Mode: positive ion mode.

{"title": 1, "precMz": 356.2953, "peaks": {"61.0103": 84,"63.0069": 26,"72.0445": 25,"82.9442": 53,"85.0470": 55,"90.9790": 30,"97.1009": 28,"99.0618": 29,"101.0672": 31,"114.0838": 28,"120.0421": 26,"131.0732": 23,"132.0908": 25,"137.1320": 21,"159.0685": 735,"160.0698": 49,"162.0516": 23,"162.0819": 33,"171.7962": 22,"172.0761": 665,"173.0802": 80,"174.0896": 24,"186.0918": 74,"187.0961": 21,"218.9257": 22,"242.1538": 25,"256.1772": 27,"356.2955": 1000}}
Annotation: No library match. Tentative formulas, best first: C24H38NO+ (score 0.82, explains 47%). If right, neutral C24H37NO, [M+H]+. Under C24H38NO+: main product ions: 186.0918 C12H12NO+, 172.0761 C11H10NO+. Observed at 1214 s.

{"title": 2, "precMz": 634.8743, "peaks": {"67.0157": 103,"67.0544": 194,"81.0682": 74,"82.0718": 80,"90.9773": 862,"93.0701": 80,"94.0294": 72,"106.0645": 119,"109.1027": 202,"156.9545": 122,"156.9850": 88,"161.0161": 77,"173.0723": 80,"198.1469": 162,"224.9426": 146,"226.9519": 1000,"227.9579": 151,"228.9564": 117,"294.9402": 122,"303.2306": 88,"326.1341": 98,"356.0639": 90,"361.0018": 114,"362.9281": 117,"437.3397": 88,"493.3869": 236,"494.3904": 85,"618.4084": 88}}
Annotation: Reads as inorganic or metal-containing ion. This scan alone may not settle the call. Observed at 1216 s.

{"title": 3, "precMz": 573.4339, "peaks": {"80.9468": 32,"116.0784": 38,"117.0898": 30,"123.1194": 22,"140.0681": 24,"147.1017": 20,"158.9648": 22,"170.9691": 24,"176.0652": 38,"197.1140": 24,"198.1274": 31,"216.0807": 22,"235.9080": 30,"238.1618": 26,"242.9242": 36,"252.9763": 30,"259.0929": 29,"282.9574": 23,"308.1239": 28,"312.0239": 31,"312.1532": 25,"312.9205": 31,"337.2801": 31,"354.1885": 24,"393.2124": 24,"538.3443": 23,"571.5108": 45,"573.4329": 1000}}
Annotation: Tentative composition C30H62NaO8+. Another ion of the same compound would help confirm this. Observed at 1217 s.

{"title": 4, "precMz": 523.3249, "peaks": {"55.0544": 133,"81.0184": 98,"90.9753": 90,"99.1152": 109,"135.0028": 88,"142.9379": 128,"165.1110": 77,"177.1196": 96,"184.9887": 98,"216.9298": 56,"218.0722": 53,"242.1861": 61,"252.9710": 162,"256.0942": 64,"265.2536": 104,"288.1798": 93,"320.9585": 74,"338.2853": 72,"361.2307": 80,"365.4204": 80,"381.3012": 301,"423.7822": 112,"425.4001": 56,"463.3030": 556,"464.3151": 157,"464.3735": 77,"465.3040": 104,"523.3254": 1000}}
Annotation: Tentative composition C27H48NaO8+. Observed at 1217 s.

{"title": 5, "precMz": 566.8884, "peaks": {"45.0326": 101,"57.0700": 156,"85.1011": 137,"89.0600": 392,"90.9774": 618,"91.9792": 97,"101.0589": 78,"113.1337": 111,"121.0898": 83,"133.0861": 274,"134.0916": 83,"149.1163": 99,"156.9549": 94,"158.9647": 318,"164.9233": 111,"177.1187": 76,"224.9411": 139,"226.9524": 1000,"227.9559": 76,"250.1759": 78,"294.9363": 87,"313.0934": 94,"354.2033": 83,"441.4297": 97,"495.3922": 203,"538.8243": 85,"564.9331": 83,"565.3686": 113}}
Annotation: Reads as inorganic or metal-containing ion. This scan alone may not settle the call. Observed at 1217 s.

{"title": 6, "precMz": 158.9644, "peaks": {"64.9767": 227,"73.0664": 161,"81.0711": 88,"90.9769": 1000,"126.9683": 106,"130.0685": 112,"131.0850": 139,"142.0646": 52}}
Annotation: Reads as inorganic or metal-containing ion. This scan alone may not settle the call. Observed at 1221 s.

{"title": 7, "precMz": 213.1029, "peaks": {"58.0669": 107,"72.0846": 63,"77.0396": [79, "C6H5+ phenyl"],"89.0387": [84, "C7H5+"],"108.0952": 140,"118.0656": [41, "C8H8N+"],"125.9742": 96,"129.0462": 48,"129.0600": 79,"143.0604": [104, "C9H7N2+"],"143.0726": [185, "C10H9N+•"],"144.0809": [145, "C10H10N+"],"146.0604": [56, "C9H8NO+"],"155.0604": [109, "C10H7N2+"],"169.0761": [871, "C11H9N2+"],"170.0827": 830,"171.0554": [99, "C10H7N2O+"],"196.0833": 102,"198.0783": [310, "C12H10N2O+•"],"198.1256": 74,"199.2392": 53,"213.1035": [1000, "C13H13N2O+ precursor"]}}
Annotation: [M+H]+ of C13H12N2O, probably Harmine, COc1ccc2c(c1)[nH]c1c(C)nccc12. Observed at 1222 s.
Ranked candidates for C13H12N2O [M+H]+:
Harmine, COc1ccc2c(c1)[nH]c1c(C)nccc12 (0.83)
none of these (0.17)

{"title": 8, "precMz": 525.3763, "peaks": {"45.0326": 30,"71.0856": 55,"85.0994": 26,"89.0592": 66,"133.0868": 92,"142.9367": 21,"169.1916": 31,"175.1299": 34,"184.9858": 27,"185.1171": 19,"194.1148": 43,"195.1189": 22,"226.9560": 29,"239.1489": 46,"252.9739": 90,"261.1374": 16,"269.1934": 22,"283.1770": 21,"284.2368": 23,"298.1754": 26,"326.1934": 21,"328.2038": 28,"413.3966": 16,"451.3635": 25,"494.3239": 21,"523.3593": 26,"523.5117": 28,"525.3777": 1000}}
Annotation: Tentative composition C30H53O7+. This scan alone may not settle the call. Observed at 1223 s.

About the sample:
Organism: Pseudomonas aeruginosa
Instrument: timsTOF Pro
Sample metadata: extract: methanol; method: reversed-phase C18 LC-MS, ESI positive, timsTOF Pro; material: bacterial cell pellet; medium: LB medium; time: grown to OD600 about 2; strain: isolate CH2690
Dataset: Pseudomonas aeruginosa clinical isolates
Keywords: Pseudomonas aeruginosa
